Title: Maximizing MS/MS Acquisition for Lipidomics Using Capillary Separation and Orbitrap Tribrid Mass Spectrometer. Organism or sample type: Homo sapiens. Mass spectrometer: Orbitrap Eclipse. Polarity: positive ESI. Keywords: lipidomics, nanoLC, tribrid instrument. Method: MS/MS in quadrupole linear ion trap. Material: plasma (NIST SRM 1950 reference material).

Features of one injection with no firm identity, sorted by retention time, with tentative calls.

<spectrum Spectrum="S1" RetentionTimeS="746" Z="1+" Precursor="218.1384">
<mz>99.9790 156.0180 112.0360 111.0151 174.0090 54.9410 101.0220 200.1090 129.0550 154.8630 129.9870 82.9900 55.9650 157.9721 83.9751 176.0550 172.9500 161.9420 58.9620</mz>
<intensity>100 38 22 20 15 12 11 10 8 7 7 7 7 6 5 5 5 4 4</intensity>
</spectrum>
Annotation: Ion formula probably C10H20NO4+.

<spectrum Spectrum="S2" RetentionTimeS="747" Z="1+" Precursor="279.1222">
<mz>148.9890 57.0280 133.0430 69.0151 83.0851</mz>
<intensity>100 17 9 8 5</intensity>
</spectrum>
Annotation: Ion formula probably C15H19O5+. A better scan would help confirm this. Some main peaks are unassigned, so the spectrum may be mixed.

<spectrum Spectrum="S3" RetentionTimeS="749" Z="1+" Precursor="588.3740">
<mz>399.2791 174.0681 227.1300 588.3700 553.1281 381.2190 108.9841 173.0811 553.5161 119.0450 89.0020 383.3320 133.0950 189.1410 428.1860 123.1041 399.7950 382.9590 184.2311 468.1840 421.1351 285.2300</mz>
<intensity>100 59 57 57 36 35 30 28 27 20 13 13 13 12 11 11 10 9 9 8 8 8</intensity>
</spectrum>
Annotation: Not annotated.

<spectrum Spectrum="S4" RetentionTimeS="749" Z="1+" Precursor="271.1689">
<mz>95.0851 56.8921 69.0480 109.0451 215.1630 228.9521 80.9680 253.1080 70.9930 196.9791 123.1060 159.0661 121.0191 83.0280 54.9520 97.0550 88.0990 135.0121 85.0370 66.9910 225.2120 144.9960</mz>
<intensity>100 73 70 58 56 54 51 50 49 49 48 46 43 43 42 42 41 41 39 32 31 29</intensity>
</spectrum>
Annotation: Unknown.

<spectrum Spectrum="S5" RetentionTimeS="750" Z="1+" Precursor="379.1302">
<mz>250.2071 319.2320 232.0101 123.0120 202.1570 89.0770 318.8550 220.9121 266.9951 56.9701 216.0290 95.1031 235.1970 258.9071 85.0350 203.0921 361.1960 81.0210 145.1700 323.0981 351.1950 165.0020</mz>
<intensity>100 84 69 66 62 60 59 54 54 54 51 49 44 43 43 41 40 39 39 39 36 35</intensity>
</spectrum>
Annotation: No annotation.

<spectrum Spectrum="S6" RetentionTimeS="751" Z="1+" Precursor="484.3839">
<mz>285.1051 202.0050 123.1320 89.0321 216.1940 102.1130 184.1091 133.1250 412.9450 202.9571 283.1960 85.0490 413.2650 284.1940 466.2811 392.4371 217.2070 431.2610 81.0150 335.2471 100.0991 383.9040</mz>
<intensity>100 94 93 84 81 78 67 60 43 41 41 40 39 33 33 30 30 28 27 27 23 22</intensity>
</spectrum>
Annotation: No confident match or formula.

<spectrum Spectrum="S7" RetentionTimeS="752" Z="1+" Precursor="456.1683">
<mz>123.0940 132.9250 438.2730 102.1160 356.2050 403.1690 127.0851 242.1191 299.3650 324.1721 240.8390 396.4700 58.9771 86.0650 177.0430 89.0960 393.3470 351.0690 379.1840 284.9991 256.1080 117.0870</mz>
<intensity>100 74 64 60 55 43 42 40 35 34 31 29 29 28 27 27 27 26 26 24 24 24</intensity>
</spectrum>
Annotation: Not annotated.

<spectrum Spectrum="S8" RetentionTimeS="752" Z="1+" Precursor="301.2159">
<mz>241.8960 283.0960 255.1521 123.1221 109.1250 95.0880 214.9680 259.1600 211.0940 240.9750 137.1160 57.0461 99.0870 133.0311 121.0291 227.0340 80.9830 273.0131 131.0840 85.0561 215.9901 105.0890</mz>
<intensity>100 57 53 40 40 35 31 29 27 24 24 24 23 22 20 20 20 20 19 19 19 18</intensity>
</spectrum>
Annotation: No annotation.

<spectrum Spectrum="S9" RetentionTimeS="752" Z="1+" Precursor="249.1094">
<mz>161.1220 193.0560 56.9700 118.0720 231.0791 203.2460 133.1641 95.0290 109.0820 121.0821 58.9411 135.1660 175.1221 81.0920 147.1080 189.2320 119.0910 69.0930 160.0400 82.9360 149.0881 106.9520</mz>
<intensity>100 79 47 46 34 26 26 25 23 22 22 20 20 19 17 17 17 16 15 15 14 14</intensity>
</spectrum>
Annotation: Ion formula probably C12H18NaO4+. Another ion of the same compound would help confirm this. Some main peaks are unassigned, so the spectrum may be mixed.

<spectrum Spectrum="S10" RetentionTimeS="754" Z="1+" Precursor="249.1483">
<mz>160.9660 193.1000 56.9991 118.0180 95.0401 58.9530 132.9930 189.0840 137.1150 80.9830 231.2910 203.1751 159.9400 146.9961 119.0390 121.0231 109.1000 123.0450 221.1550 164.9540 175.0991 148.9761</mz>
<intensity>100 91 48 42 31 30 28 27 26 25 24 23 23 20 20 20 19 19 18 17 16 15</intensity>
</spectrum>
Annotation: Ion formula probably C15H21O3+. Some main peaks are unassigned, so the spectrum may be mixed.

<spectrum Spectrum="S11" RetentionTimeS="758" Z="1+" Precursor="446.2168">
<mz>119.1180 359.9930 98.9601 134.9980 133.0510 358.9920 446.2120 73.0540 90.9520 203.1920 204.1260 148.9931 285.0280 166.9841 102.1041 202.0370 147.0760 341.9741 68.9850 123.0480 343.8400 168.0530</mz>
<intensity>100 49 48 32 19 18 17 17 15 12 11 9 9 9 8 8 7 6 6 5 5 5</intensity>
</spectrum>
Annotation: No annotation.

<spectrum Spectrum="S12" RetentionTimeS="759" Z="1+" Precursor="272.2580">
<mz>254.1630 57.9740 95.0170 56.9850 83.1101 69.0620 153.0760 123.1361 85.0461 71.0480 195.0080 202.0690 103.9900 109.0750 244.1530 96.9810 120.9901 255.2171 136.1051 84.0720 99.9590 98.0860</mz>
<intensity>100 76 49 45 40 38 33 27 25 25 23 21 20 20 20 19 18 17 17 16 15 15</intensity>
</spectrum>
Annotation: Ion formula probably C16H34NO2+. Some main peaks are unassigned, so the spectrum may be mixed.

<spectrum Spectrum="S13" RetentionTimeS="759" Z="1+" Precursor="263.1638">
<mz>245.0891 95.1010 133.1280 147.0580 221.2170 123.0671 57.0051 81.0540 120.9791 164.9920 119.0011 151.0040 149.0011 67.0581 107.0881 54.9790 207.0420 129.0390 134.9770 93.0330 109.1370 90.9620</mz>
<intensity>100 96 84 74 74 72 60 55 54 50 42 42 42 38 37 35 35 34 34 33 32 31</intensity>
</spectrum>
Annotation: No annotation.

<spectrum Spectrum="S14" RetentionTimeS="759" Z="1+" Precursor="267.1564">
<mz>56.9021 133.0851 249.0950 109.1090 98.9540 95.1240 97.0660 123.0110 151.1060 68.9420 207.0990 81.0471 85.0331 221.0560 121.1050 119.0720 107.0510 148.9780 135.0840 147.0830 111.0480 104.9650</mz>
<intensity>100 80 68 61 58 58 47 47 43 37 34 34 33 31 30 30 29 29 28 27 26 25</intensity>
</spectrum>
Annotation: Unknown.

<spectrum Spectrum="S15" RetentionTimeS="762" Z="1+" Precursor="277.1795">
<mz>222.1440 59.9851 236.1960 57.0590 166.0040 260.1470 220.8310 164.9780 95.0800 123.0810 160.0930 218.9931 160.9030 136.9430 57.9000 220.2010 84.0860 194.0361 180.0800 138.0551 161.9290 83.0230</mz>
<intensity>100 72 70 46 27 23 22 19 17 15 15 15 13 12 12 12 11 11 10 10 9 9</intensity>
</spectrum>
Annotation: Ion formula probably C17H25O3+. Another ion of the same compound would help confirm this. Some main peaks are unassigned, so the spectrum may be mixed.
